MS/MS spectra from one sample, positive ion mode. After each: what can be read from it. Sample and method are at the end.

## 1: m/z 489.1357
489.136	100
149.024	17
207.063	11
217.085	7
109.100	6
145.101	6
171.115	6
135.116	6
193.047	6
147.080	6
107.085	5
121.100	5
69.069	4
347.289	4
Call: Tentative composition C22H26NaO11+. This scan alone may not settle the call. Estimated probability 0.82. tR 15.4 min.

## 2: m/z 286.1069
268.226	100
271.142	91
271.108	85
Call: Composition C16H16NO4+; not identified further. This scan alone may not settle the call. tR 15.8 min.

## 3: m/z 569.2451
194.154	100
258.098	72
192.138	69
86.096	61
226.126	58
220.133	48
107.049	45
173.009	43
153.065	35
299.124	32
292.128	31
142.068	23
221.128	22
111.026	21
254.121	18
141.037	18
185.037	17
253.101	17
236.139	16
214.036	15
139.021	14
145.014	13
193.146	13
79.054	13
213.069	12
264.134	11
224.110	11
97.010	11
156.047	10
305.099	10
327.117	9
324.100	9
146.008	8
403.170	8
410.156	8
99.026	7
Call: Assigned ions: 258.098 C12H20NOS2+, 194.154 C12H20NO+. Ion C26H41N4O6S2+, likely [M+H]+ of C26H40N4O6S2; structure open. Estimated probability 0.78. tR 15.8 min.

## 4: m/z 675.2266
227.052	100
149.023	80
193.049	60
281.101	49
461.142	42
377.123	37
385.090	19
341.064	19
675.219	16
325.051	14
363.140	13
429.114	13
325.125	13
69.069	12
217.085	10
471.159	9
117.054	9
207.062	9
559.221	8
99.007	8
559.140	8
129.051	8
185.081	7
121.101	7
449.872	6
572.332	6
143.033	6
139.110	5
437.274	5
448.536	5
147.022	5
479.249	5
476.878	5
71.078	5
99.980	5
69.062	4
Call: Tentative composition C31H40NaO15+. This scan alone may not settle the call. Estimated probability 0.54. tR 16.2 min.

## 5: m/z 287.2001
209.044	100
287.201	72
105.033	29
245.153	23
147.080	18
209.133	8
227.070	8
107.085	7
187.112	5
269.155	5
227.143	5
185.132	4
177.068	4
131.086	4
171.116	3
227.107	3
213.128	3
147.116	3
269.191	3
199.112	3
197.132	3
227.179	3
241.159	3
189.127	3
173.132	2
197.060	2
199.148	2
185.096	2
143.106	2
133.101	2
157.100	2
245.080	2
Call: Assigned ions: 245.153 C16H21O2+, 209.133 C16H17+, 187.112 C13H15O+, 147.080 C10H11O+, 107.085 C8H11+, 105.033 C7H5O+. Ion C19H27O2+, likely [M+H]+ of C19H26O2; structure open. tR 16.3 min.

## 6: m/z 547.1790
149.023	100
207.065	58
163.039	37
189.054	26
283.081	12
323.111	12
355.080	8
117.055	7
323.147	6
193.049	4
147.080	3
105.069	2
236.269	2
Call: Assigned ions: 207.065 C11H11O4+, 149.023 C8H5O3+. Tentative composition C27H31O12+. Estimated probability 0.65. tR 16.3 min.

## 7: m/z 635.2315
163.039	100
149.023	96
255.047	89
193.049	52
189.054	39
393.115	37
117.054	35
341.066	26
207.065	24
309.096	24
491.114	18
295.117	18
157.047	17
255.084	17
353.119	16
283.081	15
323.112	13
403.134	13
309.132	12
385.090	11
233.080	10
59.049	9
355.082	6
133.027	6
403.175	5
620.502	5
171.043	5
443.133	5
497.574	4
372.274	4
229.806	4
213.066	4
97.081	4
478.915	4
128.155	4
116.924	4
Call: Tentative composition C31H39O14+. Estimated probability 0.59. tR 16.3 min.

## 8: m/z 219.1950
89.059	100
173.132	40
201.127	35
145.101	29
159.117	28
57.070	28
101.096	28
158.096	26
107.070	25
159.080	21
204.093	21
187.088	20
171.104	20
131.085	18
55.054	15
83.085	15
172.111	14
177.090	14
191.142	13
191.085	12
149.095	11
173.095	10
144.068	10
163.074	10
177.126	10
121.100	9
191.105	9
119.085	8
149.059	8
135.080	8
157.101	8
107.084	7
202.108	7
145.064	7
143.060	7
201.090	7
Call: Peaks explained: 101.096 C6H13O+, 57.070 C4H9+. Tentative composition C12H27O3+. tR 16.9 min.

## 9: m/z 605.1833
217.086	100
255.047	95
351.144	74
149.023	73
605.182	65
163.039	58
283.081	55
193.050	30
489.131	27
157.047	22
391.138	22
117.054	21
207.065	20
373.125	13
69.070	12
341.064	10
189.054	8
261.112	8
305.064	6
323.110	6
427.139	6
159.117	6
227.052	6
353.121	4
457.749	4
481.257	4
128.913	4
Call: Low-mass fragments fit 117.054 C5H9O3+, 69.070 C5H9+. tR 17.0 min.

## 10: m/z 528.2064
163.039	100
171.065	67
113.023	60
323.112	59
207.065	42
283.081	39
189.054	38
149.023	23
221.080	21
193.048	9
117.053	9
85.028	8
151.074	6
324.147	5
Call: Fragment formulas: 171.065 C8H11O4+, 163.039 C9H7O3+, 113.023 C5H5O3+. Tentative composition C24H34NO12+. Estimated probability 0.61. tR 17.2 min.

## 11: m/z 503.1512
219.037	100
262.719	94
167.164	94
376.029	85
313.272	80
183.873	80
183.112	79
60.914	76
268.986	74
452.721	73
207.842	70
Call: Composition C23H28NaO11+; not identified further. Another ion of the same compound would help confirm this. tR 17.7 min.

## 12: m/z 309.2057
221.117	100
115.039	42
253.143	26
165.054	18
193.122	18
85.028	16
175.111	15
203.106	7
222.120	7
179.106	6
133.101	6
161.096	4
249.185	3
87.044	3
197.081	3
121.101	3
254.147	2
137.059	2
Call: Fragment formulas: 253.143 C14H21O4+, 221.117 C13H17O3+, 115.039 C5H7O3+. Ion C18H29O4+, likely [M+H]+ of C18H28O4; structure open. Estimated probability 0.83. tR 18.5 min.

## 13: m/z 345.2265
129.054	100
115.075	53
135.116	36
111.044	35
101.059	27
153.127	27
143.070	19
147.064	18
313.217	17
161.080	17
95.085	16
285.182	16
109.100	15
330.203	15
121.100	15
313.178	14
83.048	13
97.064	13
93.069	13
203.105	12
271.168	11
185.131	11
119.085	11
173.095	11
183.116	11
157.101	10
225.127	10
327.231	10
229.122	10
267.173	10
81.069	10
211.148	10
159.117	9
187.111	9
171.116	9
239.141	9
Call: Fragments: 153.127 C10H17O+, 135.116 C10H15+, 129.054 C6H9O3+, 115.075 C6H11O2+, 111.044 C6H7O2+, 101.059 C5H9O2+. Ion C18H33O6+, likely [M+H]+ of C18H32O6; structure open. Estimated probability 0.78. tR 19.0 min.

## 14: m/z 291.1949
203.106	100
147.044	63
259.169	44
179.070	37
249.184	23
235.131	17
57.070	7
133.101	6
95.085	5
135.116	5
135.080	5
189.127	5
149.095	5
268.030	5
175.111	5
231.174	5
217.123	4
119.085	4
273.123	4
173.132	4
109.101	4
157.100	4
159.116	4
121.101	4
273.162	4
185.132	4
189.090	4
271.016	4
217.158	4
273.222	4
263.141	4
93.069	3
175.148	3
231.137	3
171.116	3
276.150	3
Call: Main product ions: 203.106 C13H15O2+, 147.044 C9H7O2+. [M+H]+ of C18H26O3; best candidate, uncertain: COC(=O)C=Cc1cc(C(C)(C)C)c(O)c(C(C)(C)C)c1. Estimated probability 0.55. tR 19.8 min.
Structure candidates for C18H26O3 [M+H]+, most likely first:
COC(=O)C=Cc1cc(C(C)(C)C)c(O)c(C(C)(C)C)c1, p=0.55
COC(=O)C=Cc1cc(C(C)(C)C)cc(C(C)(C)C)c1O, p=0.09
other, p=0.36

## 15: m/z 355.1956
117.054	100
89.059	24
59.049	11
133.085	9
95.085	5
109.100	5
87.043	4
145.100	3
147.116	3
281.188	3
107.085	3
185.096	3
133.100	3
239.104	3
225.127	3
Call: Main product ions: 133.085 C6H13O3+, 117.054 C5H9O3+, 109.100 C8H13+, 95.085 C7H11+, 89.059 C4H9O2+, 59.049 C3H7O+. [M+H]+ of C15H30O9; best candidate, uncertain: COC(=O)COCCOCCOCCOCCOCCOCCO. Estimated probability 0.59. tR 20.1 min.
Structure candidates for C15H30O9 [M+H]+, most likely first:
COC(=O)COCCOCCOCCOCCOCCOCCO, p=0.59
other, p=0.41

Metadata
Source given for the study: environmental samples
MS platform: Q Exactive
Preparation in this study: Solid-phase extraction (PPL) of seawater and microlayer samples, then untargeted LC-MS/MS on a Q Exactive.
Run details: setting: seaspray mesocosm; extract: solid-phase extraction (PPL); material: dissolved organic matter
Study: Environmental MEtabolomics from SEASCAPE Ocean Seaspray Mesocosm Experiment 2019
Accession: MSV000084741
